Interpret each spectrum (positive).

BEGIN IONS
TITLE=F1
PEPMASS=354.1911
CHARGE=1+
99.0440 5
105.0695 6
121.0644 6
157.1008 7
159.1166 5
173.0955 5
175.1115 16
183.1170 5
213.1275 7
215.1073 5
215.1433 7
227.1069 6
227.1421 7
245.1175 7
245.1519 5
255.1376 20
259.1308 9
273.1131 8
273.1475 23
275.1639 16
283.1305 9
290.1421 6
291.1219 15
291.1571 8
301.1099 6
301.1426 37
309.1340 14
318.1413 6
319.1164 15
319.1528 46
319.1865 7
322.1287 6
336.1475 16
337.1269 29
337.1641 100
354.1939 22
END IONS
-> By mass alone: 157.1008 C12H13+, 105.0695 C8H9+. No formula scored well. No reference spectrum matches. Retention time: 323 s.

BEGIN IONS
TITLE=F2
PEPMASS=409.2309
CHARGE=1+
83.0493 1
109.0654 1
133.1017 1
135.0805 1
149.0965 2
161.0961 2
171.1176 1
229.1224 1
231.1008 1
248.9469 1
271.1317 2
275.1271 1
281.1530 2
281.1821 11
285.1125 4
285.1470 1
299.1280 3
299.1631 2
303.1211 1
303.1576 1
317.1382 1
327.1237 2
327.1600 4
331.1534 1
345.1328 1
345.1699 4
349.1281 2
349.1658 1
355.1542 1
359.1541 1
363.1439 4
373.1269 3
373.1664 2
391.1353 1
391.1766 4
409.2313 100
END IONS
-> By mass alone: 171.1176 C13H15+, 149.0965 C10H13O+, 135.0805 C9H11O+, 133.1017 C10H13+, 109.0654 C7H9O+, 83.0493 C5H7O+. No formula scored well. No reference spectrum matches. Retention time: 327 s.

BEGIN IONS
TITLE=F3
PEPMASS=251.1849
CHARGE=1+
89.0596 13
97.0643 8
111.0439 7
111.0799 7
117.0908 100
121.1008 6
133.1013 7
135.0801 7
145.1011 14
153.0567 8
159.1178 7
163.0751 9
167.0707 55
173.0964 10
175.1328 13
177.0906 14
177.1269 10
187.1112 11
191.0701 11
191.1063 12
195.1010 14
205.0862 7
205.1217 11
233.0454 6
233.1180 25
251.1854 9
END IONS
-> By mass alone: 133.1013 C10H13+, 117.0908 C6H13O2+, 89.0596 C4H9O2+. No formula scored well. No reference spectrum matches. Retention time: 342 s.

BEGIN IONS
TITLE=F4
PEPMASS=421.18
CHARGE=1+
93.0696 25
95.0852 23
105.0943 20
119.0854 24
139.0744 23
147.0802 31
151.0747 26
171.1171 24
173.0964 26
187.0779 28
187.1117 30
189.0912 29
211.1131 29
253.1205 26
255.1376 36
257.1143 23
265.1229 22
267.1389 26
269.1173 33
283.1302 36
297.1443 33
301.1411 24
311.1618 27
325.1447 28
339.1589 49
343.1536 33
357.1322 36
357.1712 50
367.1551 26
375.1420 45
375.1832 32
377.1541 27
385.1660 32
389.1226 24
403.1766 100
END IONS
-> By mass alone: 171.1171 C13H15+, 119.0854 C9H11+, 95.0852 C7H11+, 93.0696 C7H9+. No formula scored well. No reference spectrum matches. Retention time: 350 s.

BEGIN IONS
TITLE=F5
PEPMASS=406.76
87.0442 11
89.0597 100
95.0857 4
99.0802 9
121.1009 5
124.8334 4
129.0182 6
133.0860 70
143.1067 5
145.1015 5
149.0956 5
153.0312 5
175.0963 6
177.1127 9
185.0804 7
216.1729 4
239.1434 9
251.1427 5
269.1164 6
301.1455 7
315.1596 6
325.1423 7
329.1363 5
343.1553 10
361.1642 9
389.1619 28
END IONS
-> By mass alone: 145.1015 C11H13+, 143.1067 C8H15O2+, 133.0860 C6H13O3+, 99.0802 C6H11O+, 89.0597 C4H9O2+, 87.0442 C4H7O2+. No formula scored well. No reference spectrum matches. Retention time: 361 s.

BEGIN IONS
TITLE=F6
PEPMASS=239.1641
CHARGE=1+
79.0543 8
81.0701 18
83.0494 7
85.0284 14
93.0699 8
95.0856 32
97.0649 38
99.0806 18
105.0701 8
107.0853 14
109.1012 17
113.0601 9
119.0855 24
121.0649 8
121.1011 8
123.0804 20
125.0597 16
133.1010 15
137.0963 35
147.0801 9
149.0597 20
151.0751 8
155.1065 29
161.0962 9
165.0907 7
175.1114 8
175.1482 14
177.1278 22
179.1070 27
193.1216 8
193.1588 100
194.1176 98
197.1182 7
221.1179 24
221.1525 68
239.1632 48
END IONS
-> By mass alone: 155.1065 C9H15O2+, 137.0963 C9H13O+, 133.1010 C10H13+, 125.0597 C7H9O2+, 123.0804 C8H11O+, 121.1011 C9H13+, 121.0649 C8H9O+, 119.0855 C9H11+, 113.0601 C6H9O2+, 109.1012 C8H13+, 107.0853 C8H11+, 105.0701 C8H9+, 99.0806 C6H11O+, 97.0649 C6H9O+, 95.0856 C7H11+, 93.0699 C7H9+, 85.0284 C4H5O2+, 83.0494 C5H7O+, 81.0701 C6H9+, 79.0543 C6H7+. No formula scored well. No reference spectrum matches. Retention time: 362 s.

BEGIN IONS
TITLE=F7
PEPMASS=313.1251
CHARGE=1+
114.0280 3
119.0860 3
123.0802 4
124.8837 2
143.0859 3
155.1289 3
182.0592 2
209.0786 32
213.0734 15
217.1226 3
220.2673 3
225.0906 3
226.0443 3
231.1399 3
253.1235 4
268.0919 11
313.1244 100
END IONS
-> By mass alone: 155.1289 C7H15N4+, 143.0859 C11H11+, 123.0802 C8H11O+, 119.0860 C9H11+. No formula scored well. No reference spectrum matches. Retention time: 374 s.

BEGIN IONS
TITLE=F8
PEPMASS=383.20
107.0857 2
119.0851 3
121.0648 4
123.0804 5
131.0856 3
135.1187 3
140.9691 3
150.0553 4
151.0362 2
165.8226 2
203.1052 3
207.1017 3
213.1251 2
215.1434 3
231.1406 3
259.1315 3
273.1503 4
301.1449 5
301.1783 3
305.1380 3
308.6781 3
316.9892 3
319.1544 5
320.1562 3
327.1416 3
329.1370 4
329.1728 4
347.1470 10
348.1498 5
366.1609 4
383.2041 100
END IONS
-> By mass alone: 131.0856 C10H11+, 123.0804 C8H11O+, 121.0648 C8H9O+, 119.0851 C9H11+, 107.0857 C8H11+. No formula scored well. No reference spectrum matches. Retention time: 379 s.

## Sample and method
Source given for the study: environmental samples
Instrument: Q Exactive
Preparation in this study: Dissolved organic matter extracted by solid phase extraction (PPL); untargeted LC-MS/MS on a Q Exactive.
This injection: setting: coral reef incubation experiment; material: coral reef dissolved organic matter (PPL extract); extract: solid phase extraction PPL
Data set: Coral reef DOM - REACTOME Hawaii 2017
